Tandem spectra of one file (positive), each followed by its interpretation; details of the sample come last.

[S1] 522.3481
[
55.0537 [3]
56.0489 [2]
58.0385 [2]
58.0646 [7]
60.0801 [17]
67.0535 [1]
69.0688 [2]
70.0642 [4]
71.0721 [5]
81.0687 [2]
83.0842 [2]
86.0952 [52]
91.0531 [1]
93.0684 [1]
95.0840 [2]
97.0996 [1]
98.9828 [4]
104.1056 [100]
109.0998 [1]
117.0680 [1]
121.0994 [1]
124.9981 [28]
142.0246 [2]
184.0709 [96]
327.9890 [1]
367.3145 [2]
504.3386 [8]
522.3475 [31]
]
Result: Small ions: 86.0952 C5H12N+, 60.0801 C3H10N+, 58.0646 C3H8N+. Eluted at 8.2 min.

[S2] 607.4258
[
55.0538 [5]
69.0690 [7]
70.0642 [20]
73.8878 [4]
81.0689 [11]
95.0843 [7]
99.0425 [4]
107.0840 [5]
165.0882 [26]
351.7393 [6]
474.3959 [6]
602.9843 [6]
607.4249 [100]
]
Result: Small ions: 70.0642 C4H8N+, 69.0690 C5H9+, 55.0538 C4H7+. Commonly read as 70.0642 (proline immonium), though other structures fit. Eluted at 8.5 min.

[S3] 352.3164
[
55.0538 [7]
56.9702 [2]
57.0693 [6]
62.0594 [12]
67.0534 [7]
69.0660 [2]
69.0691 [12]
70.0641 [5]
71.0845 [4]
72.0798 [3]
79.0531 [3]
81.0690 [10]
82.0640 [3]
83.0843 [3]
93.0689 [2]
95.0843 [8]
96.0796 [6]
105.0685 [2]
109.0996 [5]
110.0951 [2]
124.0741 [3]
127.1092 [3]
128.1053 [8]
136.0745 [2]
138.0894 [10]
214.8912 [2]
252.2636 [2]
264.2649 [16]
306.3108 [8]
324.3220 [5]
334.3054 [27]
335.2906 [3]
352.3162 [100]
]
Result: Losses from the precursor: NH3 to 335.2906, H2O to 334.3054, CO to 324.3220, CH2O2 to 306.3108. Small ions: 83.0843 C6H11+, 72.0798 C4H10N+, 71.0845 C5H11+, 70.0641 C4H8N+, 69.0691 C5H9+, 62.0594 C2H8NO+, 57.0693 C4H9+, 55.0538 C4H7+. Commonly read as 70.0641 (proline immonium), though other structures fit. Eluted at 8.4 min.

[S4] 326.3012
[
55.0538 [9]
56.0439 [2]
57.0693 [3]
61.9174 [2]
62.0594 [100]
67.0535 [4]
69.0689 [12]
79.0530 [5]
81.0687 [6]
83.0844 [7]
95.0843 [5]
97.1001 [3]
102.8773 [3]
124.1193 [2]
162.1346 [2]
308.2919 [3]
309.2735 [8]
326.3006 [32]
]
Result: Small ions: 83.0844 C6H11+, 69.0689 C5H9+, 62.0594 C2H8NO+, 55.0538 C4H7+. Eluted at 8.4 min.

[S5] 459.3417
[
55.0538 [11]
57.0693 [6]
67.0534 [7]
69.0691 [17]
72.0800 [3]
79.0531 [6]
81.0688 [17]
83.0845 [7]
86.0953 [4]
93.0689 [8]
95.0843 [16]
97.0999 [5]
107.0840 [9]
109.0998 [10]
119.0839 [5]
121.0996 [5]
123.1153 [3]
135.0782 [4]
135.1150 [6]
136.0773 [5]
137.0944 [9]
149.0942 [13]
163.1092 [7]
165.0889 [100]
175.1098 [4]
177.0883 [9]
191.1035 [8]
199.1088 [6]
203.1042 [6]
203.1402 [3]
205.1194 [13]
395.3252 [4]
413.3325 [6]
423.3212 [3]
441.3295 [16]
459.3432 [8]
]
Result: Losses from the precursor: H2O to 441.3295. Small ions: 97.0999 C7H13+, 83.0845 C6H11+, 69.0691 C5H9+, 57.0693 C4H9+, 55.0538 C4H7+. Eluted at 8.3 min.

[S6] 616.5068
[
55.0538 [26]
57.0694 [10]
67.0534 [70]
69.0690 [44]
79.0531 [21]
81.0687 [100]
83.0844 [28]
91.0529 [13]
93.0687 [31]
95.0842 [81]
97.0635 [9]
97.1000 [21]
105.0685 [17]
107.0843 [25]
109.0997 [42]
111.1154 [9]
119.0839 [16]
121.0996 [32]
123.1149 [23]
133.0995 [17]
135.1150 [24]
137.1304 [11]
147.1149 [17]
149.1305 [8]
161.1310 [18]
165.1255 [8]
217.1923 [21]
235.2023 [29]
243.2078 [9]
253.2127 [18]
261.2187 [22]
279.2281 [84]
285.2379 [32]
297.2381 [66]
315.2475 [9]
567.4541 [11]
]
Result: Small ions: 97.1000 C7H13+, 83.0844 C6H11+, 69.0690 C5H9+, 57.0694 C4H9+, 55.0538 C4H7+. Eluted at 8.3 min.

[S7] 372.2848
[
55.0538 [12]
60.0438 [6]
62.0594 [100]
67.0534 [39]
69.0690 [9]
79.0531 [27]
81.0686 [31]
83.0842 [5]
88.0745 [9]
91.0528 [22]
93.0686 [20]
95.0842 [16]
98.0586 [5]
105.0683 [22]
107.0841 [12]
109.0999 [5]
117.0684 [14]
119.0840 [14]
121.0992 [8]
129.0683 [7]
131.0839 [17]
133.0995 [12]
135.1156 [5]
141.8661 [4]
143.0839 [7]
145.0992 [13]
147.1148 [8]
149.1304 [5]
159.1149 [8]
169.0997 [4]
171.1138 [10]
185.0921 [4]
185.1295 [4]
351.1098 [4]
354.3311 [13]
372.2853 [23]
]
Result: Small ions: 88.0745 C4H10NO+, 83.0842 C6H11+, 69.0690 C5H9+, 62.0594 C2H8NO+, 60.0438 C2H6NO+, 55.0538 C4H7+. Eluted at 8.5 min.

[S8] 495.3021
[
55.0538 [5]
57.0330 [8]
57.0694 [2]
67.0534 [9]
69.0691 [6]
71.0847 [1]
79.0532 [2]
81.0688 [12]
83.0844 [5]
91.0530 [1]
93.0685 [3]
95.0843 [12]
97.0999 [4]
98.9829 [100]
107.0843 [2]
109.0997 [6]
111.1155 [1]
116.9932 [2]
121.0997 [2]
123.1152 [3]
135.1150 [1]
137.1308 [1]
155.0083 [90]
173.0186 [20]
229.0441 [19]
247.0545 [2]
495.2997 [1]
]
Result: Small ions: 69.0691 C5H9+, 57.0330 C3H5O+, 55.0538 C4H7+. Eluted at 8.5 min.

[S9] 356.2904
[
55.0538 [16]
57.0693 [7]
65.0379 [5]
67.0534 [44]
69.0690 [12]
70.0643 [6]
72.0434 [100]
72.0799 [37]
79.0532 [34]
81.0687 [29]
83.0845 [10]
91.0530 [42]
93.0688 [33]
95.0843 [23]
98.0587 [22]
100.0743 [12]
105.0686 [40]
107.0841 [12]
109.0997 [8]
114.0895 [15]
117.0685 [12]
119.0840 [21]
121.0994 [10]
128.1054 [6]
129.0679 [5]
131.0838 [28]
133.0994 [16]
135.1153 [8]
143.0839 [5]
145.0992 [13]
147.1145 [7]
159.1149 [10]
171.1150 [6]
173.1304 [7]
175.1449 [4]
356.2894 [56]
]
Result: Small ions: 83.0845 C6H11+, 72.0799 C4H10N+, 72.0434 C3H6NO+, 70.0643 C4H8N+, 69.0690 C5H9+, 57.0693 C4H9+, 55.0538 C4H7+. Candidate ion formulas, none certain: C19H38N3O3+ (64% of fragment height). Eluted at 8.5 min.

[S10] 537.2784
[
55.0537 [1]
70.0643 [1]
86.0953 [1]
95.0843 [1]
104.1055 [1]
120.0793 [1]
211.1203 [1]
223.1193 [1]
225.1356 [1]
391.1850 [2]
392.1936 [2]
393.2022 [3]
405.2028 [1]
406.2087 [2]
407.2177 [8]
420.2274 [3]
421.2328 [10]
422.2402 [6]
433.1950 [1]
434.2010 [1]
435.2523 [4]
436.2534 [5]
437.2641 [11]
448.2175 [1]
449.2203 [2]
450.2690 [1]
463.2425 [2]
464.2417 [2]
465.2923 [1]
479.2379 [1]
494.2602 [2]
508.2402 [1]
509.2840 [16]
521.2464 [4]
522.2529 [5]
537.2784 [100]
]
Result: Losses from the precursor: CO to 509.2840. Small ions: 86.0953 C5H12N+, 70.0643 C4H8N+, 55.0537 C4H7+. Eluted at 8.3 min.

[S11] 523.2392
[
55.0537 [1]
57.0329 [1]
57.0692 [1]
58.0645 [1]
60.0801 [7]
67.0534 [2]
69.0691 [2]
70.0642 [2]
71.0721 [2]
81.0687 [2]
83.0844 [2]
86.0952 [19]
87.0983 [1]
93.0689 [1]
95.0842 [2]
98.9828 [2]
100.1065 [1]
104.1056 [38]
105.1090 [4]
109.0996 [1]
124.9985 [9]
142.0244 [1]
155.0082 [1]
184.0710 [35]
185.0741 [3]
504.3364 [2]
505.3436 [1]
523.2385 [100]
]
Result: Small ions: 86.0952 C5H12N+, 70.0642 C4H8N+, 60.0801 C3H10N+. Eluted at 8.4 min.

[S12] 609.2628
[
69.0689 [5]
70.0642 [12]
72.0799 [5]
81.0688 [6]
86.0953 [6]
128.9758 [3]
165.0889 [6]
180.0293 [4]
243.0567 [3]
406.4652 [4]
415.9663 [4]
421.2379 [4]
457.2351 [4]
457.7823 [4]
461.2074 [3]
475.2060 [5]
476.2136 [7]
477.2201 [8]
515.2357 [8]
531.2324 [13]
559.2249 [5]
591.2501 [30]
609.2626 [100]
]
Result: Losses from the precursor: H2O to 591.2501, C5H8O4 to 477.2201. Small ions: 86.0953 C5H12N+, 72.0799 C4H10N+, 70.0642 C4H8N+, 69.0689 C5H9+. Commonly read as 86.0953 (leucine or isoleucine immonium), 70.0642 (proline immonium), though other structures fit. Candidate ion formulas, none certain: C36H37N2O7+ (84% of fragment height). Eluted at 8.4 min.

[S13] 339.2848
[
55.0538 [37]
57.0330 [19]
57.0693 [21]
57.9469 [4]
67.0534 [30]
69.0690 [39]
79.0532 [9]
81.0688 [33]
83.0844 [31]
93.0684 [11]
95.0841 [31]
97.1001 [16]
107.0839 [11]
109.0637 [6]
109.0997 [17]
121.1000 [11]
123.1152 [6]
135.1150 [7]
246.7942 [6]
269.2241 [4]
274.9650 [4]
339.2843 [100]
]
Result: Small ions: 97.1001 C7H13+, 83.0844 C6H11+, 69.0690 C5H9+, 57.0693 C4H9+, 57.0330 C3H5O+, 55.0538 C4H7+. Eluted at 8.4 min.

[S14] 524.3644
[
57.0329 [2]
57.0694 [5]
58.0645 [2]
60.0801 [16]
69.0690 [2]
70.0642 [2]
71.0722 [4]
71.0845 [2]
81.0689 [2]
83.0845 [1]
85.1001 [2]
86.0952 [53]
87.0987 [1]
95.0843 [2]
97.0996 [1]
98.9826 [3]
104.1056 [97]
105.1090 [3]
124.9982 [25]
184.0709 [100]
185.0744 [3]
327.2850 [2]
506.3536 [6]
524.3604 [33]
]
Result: Best ion formula, uncertain: C26H53NO7P+. What was isolated is the M+2 isotope of that ion. Eluted at 8.2 min.

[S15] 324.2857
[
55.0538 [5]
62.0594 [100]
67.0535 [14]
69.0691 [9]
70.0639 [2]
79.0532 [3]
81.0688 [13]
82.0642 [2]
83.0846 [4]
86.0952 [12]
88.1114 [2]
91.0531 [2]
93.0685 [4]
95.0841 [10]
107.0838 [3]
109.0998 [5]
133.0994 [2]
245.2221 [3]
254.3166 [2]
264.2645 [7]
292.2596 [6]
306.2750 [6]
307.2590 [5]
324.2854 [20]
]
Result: Small ions: 86.0952 C5H12N+, 69.0691 C5H9+, 62.0594 C2H8NO+. Eluted at 8.5 min.

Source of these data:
Sample origin: Mus musculus
Mass spectrometer: Q Exactive
Strain: C57BL/6J
Material: feces
Method: Q Exactive
Data set: Hyperglycemic Gut Antibiotic Resilience
